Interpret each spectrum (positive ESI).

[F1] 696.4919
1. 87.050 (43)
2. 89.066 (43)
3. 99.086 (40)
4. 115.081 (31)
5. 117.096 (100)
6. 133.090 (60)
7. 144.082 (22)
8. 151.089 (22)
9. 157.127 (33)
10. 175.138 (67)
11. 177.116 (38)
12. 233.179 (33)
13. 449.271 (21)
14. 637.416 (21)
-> Precursor loses C3H9N to 637.416. By mass alone: 144.082 C10H10N+. Observed at 9.3 min.

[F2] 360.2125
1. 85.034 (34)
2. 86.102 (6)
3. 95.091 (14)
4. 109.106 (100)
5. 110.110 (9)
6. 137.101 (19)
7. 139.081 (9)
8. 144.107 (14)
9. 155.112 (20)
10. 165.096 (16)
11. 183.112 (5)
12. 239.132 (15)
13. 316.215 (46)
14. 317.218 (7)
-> Tentative composition C16H30N3O6+. This scan alone may not settle the call. Some main peaks are unassigned, so the spectrum may be mixed. Observed at 3.1 min.

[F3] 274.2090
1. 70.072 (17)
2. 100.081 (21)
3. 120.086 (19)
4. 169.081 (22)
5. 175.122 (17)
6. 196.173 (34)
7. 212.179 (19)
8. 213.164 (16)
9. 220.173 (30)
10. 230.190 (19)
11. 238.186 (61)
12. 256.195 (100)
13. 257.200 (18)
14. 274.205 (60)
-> Unknown. Observed at 2.8 min.

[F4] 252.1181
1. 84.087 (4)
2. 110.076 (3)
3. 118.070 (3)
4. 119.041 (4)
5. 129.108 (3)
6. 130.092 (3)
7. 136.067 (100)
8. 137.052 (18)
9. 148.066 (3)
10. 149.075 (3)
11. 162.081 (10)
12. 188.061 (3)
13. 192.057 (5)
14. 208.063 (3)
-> Tentative formulas, best first: C12H18N3OS+ (score 0.18, explains 51%). Observed at 0.7 min.

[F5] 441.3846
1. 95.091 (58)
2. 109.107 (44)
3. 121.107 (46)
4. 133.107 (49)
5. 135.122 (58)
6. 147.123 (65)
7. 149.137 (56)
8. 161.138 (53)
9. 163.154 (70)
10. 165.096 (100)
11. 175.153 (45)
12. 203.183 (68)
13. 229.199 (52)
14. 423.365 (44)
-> No annotation. Observed at 7.5 min.

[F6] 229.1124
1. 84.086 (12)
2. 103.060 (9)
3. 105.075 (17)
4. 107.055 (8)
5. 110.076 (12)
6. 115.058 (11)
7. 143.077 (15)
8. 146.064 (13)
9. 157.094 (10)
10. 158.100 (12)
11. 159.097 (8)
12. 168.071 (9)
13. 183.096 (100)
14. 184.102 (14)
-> Tentative formulas, best first: C9H17N4OS+ (score 0.21, explains 58%). Observed at 3.1 min.

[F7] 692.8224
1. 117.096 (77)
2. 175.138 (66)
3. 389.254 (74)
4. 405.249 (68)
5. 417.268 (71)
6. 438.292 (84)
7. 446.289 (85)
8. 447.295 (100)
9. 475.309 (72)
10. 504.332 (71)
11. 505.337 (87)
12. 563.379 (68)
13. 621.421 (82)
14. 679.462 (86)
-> Likely inorganic or metal-containing ion. This scan alone may not settle the call. Observed at 10.6 min.

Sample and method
Source: Mus musculus
Mass spectrometer: impact
Study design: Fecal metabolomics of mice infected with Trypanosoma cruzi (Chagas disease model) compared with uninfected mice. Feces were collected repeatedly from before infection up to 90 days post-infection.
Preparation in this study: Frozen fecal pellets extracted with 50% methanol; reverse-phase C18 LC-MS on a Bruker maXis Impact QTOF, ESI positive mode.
Extract: 50% methanol
Health: Chagas disease (infected)
Material: feces
Treatment: Trypanosoma cruzi infection (CL+Luc)
Method: LC-MS C18 positive ESI, maXis Impact
Infection phase: post
Time: day 3 post-infection
Latitude and longitude as deposited: 32.84 N, 117.26 W
Tags: Chagas, fecal, Trypanosoma cruzi
MassIVE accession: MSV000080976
